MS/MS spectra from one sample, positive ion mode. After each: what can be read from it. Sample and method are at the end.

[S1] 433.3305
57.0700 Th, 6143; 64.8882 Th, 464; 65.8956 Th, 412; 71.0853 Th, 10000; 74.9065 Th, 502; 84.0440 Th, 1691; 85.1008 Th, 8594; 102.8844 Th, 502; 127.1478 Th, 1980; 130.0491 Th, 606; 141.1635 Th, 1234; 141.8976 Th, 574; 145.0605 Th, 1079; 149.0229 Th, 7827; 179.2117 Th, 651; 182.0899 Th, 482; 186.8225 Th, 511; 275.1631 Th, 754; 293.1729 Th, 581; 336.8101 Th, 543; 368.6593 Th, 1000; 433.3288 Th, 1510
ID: C27H45O4+; most likely C27H44O4 as [M+H]+. No structure assigned. Confidence 0.89. RT = 5.3 min.
Ranked candidates for C27H44O4 [M+H]+: CC(C)CCCCCCCOC(=O)c1ccccc1C(=O)OCCCCCCC(C)C (0.14); 2-O-decyl 1-O-nonyl benzene-1,2-dicarboxylate, CCCCCCCCCCOC(=O)c1ccccc1C(=O)OCCCCCCCCC (0.09); other (0.77)
Annotated peaks: 433.3288 precursor; 293.1729 C17H25O4+ (loss of C10H20); 275.1631 C17H23O3+ (loss of C10H22O); 149.0229 C8H5O3+; 141.1635 C10H21+; 127.1478 C9H19+; 85.1008 C6H13+; 71.0853 C5H11+; 57.0700 C4H9+

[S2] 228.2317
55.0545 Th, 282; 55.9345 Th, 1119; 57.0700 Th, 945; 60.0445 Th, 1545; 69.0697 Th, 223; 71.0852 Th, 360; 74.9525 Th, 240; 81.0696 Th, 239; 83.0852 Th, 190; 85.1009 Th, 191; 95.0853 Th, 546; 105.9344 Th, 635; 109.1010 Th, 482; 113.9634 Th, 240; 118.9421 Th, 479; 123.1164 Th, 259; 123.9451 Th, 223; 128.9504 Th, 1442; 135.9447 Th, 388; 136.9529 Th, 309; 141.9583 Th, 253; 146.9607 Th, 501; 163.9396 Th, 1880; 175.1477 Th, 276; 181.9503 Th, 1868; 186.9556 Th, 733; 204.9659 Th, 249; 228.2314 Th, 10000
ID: The ion is C14H30NO+. RT = 5.4 min

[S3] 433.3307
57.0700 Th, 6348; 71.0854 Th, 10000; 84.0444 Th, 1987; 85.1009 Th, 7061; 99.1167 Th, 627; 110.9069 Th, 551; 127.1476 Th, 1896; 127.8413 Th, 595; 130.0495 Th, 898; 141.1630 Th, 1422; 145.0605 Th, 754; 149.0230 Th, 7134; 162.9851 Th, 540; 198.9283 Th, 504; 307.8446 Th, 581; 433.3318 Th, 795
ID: C27H45O4+; most likely C27H44O4 as [M+H]+. No structure assigned. Likely class: Benzene and substituted derivatives. Confidence 0.89. RT = 5.5 min.
Ranked candidates for C27H44O4 [M+H]+: CC(C)CCCCCCCOC(=O)c1ccccc1C(=O)OCCCCCCC(C)C (0.14); 2-O-decyl 1-O-nonyl benzene-1,2-dicarboxylate, CCCCCCCCCCOC(=O)c1ccccc1C(=O)OCCCCCCCCC (0.09); other (0.77)
Annotated peaks: 433.3318 precursor; 149.0230 C8H5O3+; 141.1630 C10H21+; 127.1476 C9H19+; 99.1167 C7H15+; 85.1009 C6H13+; 71.0854 C5H11+; 57.0700 C4H9+

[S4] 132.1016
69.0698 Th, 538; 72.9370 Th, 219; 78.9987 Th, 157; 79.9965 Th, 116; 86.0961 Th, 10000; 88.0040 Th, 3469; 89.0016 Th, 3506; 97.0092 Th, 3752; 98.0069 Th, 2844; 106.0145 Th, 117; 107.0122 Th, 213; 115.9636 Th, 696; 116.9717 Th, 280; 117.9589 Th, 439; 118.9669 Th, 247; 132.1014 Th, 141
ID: C6H14NO2+; most likely C6H13NO2 as [M+H]+. No structure assigned. Much of the strong signal is not assigned to this ion. RT = 5.3 min

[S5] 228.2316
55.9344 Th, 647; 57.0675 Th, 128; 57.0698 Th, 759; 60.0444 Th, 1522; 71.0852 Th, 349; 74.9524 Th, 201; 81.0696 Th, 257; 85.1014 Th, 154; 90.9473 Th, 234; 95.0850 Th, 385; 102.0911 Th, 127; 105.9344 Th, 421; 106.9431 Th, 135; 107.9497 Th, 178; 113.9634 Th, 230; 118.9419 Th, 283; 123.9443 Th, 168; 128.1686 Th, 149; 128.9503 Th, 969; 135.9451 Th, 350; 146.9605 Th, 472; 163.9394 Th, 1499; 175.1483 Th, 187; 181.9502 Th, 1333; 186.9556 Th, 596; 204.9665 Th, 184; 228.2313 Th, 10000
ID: Tentatively N-dodecylacetamide, CCCCCCCCCCCCNC(C)=O or a related isomer (C14H29NO, [M+H]+). RT = 5.3 min

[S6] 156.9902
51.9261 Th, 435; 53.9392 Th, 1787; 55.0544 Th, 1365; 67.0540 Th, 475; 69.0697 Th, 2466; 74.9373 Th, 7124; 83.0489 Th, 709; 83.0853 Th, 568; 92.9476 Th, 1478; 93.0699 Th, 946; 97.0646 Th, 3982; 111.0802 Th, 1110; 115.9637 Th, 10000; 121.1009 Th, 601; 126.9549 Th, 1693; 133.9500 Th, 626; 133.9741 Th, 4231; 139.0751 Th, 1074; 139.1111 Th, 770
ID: Likely inorganic or metal-containing ion. Confidence 0.80. RT = 5.3 min

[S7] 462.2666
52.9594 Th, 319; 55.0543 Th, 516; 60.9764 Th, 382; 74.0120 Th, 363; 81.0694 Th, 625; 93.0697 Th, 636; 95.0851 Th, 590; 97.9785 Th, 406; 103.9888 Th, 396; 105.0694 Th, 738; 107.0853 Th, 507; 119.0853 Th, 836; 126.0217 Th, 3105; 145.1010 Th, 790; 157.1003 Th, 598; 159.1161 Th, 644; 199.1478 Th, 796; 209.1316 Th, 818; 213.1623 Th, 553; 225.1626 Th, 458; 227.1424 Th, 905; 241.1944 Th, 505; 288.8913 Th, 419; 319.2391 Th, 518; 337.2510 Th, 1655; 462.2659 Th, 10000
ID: Ion formula probably C26H40NO4S+. Confidence 0.64. RT = 5.4 min.
Annotated peaks: 462.2659 precursor; 337.2510 C24H33O+ (loss of C2H7NO3S); 241.1944 C18H25+; 227.1424 C16H19O+; 225.1626 C17H21+; 213.1623 C16H21+; 209.1316 C16H17+; 199.1478 C15H19+; 159.1161 C12H15+; 157.1003 C12H13+; 145.1010 C11H13+; 126.0217 C2H8NO3S+; 119.0853 C9H11+; 107.0853 C8H11+; 105.0694 C8H9+; 95.0851 C7H11+; 93.0697 C7H9+; 81.0694 C6H9+; 55.0543 C4H7+

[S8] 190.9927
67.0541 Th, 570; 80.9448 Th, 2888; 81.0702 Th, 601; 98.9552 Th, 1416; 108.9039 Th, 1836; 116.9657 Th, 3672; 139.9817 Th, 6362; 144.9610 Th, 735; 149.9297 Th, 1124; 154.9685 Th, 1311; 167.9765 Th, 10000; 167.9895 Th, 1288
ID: Likely inorganic or metal-containing ion. Confidence 0.80. RT = 5.4 min

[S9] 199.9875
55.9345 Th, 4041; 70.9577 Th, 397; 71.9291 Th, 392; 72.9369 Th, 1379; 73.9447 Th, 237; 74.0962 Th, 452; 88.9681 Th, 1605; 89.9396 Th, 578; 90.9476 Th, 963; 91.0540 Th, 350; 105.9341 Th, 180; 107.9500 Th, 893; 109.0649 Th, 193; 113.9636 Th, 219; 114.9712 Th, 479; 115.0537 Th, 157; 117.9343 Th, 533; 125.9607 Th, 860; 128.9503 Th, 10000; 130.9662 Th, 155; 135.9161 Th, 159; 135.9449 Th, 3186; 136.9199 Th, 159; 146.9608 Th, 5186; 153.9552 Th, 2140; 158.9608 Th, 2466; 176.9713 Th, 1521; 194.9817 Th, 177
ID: Likely inorganic or metal-containing ion. Confidence 0.80. RT = 5.4 min

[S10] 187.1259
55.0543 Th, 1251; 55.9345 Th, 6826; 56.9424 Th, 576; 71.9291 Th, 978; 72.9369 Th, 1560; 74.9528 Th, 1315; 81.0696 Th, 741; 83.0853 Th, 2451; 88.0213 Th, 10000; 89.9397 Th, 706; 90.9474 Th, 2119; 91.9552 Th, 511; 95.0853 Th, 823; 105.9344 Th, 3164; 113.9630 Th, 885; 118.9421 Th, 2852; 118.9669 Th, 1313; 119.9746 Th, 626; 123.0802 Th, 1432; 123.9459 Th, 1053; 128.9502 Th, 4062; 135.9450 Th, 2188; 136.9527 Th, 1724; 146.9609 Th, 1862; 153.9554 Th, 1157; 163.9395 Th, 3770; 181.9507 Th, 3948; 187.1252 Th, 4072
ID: The ion is C9H19N2S+. A better scan would help confirm this. Much of the strong signal is not assigned to this ion. RT = 5.3 min

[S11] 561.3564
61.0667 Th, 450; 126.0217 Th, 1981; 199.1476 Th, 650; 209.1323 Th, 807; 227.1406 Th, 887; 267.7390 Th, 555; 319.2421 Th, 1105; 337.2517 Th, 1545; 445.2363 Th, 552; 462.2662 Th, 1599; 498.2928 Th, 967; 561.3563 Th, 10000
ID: Ion formula probably C28H53N2O7S+. A better scan would help confirm this. Confidence 0.74. RT = 5.5 min.
Annotated peaks: 561.3563 precursor; 462.2662 C26H40NO4S+ (loss of C2H13NO3); 445.2363 C21H37N2O6S+ (loss of C7H16O); 337.2517 C16H37N2O3S+; 209.1323 C16H17+; 199.1476 C15H19+; 126.0217 C2H8NO3S+

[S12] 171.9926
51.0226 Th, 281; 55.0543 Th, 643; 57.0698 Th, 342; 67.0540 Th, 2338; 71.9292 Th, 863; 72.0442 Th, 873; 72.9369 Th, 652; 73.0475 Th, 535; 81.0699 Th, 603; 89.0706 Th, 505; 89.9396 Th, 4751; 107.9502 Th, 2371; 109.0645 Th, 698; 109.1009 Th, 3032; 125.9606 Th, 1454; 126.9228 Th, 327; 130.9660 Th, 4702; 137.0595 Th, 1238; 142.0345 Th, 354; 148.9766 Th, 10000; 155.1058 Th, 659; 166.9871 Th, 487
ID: Probably not a sample metabolite as such: iron adduct ion, FeC4H8N2O2+. Confidence 0.95. RT = 5.4 min

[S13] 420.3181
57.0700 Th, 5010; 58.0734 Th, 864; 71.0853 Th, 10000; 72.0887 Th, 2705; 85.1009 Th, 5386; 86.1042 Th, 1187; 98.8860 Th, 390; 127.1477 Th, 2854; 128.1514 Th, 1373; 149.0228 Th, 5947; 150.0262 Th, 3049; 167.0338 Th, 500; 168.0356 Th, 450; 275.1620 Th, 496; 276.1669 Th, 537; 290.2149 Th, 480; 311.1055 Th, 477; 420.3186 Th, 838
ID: Low-mass fragments fit 127.1477 C9H19+, 85.1009 C6H13+, 71.0853 C5H11+, 57.0700 C4H9+. Formula: undetermined. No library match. RT = 5.3 min

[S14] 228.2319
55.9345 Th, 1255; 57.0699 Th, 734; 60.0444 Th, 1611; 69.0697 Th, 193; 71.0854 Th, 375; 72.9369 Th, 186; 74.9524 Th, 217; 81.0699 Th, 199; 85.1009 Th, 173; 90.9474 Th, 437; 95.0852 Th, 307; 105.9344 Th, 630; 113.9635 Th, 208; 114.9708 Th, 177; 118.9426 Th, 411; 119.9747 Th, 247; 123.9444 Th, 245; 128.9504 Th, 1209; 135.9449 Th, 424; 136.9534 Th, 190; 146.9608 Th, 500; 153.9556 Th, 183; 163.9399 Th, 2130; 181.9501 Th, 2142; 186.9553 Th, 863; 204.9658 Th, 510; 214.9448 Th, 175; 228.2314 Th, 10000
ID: The ion is C14H30NO+. RT = 5.2 min

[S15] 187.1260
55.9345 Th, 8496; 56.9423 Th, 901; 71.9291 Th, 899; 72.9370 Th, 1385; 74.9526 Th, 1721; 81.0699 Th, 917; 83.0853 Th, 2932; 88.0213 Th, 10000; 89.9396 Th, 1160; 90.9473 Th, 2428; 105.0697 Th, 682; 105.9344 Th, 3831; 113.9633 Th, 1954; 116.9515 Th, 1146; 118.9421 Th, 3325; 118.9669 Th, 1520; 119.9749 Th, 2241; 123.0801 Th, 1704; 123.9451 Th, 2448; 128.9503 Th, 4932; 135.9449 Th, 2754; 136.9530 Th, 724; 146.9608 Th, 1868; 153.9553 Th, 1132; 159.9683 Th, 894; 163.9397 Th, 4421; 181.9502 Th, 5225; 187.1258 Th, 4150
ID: The ion is C9H19N2S+. A better scan would help confirm this. Much of the strong signal is not assigned to this ion. RT = 5.4 min

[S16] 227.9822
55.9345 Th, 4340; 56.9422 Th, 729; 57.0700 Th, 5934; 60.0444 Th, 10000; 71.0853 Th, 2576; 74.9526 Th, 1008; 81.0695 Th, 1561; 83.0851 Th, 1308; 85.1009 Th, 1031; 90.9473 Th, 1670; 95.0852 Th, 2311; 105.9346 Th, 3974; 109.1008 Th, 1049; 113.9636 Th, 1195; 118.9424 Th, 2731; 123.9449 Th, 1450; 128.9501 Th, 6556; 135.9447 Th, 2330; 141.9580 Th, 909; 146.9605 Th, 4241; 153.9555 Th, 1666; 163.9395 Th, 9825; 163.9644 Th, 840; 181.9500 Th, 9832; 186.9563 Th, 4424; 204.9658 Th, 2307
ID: Likely inorganic or metal-containing ion. Confidence 0.80. RT = 5.4 min

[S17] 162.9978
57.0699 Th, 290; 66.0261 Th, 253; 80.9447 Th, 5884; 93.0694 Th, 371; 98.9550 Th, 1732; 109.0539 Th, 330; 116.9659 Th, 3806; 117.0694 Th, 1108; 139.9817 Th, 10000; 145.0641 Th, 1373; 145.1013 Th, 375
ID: Likely inorganic or metal-containing ion. Confidence 0.80. RT = 5.4 min

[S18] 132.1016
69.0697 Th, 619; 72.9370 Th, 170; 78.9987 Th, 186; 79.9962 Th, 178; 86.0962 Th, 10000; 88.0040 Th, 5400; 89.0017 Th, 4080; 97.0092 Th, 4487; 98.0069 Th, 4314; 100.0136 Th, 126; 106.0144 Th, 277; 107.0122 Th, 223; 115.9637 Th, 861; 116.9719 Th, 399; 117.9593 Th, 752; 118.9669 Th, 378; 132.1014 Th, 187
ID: C6H14NO2+; most likely C6H13NO2 as [M+H]+. No structure assigned. Much of the strong signal is not assigned to this ion. RT = 5.4 min

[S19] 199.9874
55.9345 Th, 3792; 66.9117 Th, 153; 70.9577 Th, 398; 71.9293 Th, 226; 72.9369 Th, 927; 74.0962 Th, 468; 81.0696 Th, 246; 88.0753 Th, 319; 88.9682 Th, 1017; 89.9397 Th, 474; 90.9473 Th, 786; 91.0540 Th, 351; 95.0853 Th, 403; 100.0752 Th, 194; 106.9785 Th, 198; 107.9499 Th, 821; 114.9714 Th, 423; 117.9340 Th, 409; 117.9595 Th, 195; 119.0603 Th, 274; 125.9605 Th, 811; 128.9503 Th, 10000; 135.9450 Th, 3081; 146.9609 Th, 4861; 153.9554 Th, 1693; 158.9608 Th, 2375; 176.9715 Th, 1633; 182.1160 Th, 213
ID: Likely inorganic or metal-containing ion. Confidence 0.80. RT = 5.3 min

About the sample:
Organism: Mus musculus
MS platform: Q Exactive
Study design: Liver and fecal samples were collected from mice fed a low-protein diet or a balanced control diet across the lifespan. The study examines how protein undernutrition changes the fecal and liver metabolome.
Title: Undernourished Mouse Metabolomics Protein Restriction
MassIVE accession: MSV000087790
